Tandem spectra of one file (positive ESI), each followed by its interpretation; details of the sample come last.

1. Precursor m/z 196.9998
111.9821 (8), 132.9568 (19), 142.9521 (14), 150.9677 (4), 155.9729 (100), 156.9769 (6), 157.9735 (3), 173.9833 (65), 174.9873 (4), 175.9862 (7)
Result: Likely inorganic or metal-containing ion. Eluted at 894 s.

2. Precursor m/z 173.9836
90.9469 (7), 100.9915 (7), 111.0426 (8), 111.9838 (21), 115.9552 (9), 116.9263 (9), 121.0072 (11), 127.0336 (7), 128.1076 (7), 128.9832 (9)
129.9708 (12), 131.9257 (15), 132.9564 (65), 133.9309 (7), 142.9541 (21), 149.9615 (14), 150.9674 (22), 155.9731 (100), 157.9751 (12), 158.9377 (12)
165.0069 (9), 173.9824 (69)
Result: Likely inorganic or metal-containing ion. Eluted at 896 s.

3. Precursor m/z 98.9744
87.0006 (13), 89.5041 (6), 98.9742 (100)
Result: Best ion formula, uncertain: H3O4S+. Possibly formed in the source. Eluted at 896 s.

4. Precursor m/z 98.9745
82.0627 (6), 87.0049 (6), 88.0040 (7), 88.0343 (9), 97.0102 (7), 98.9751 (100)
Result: Best ion formula, uncertain: H3O4S+. Possibly formed in the source. Eluted at 897 s.

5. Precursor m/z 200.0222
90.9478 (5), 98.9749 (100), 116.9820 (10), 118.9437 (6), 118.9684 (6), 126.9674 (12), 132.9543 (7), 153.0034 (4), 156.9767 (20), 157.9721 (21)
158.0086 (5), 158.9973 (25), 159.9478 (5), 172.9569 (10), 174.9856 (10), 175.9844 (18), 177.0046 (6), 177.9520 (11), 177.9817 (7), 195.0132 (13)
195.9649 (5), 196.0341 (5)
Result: Likely inorganic or metal-containing ion. Eluted at 897 s.

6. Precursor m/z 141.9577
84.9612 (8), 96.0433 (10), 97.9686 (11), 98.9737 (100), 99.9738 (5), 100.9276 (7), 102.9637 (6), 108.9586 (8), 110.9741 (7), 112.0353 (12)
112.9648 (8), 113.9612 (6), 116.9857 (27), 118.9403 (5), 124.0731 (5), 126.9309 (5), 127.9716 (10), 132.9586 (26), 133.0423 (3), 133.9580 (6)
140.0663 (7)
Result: Likely inorganic or metal-containing ion. Eluted at 897 s.

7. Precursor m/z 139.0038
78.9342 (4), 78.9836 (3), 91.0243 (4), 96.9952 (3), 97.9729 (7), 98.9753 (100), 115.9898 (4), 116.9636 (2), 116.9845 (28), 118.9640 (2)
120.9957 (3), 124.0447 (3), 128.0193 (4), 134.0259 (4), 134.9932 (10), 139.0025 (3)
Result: Likely inorganic or metal-containing ion. A better scan would help confirm this. Eluted at 900 s.

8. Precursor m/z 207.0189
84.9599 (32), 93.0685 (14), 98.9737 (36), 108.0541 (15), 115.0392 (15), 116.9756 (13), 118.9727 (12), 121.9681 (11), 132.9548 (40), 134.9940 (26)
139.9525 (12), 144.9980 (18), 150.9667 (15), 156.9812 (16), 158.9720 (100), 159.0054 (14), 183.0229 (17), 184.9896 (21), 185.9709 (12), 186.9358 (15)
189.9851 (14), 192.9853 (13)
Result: Likely inorganic or metal-containing ion. Eluted at 900 s.

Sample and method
Species: Mus musculus
Acquired on: maXis
Health: autism spectrum disorder model
Data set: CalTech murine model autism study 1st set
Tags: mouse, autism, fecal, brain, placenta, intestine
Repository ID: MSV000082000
